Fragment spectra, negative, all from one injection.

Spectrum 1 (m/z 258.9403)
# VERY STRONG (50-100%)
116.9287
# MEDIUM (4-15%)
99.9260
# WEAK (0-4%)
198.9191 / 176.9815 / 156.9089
Reads as inorganic or metal-containing ion. CE 27.5.

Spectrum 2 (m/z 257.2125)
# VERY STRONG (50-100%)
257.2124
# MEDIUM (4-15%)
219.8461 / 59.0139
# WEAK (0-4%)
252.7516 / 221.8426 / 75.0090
Ion formula C15H29O3-; adduct and structure open. CE 27.5.

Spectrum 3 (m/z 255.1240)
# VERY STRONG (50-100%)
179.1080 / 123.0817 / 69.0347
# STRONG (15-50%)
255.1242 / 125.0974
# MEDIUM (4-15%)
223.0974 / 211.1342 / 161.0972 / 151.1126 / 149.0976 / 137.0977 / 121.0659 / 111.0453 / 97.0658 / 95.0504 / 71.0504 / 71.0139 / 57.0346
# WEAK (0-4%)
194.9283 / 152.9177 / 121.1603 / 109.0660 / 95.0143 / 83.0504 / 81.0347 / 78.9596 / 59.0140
Tentatively the lipid FA 12:3;O3 methyl ester (C13H20O5, [M-H]-). CE 27.5.
Assigned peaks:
- 255.1242: C13H19O5- precursor
- 223.0974: C12H15O4- loss of CH4O
- 211.1342: C12H19O3- loss of CO2
- 179.1080: C11H15O2- loss of C2H4O3
- 161.0972: C11H13O- loss of C2H6O4
- 151.1126: C10H15O- loss of C3H4O4
- 149.0976: C10H13O- loss of C3H6O4
- 137.0977: C9H13O- loss of C4H6O4
- 125.0974: C8H13O- loss of C5H6O4
- 123.0817: C8H11O- loss of C5H8O4
- 121.0659: C8H9O- loss of C5H10O4
- 111.0453: C6H7O2- loss of C7H12O3
- 97.0658: C6H9O- loss of C7H10O4
- 95.0504: C6H7O- loss of C7H12O4
- 71.0504: C4H7O- loss of C9H12O4
- 71.0139: C3H3O2- loss of C10H16O3
- 69.0347: C4H5O- loss of C9H14O4
- 57.0346: C3H5O- loss of C10H14O4

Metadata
Organism listed for the study: Prunus persica
Acquired on: Q Exactive
Study: Reference metabolome of Prunus persica, several tissues, redundant spectra removed
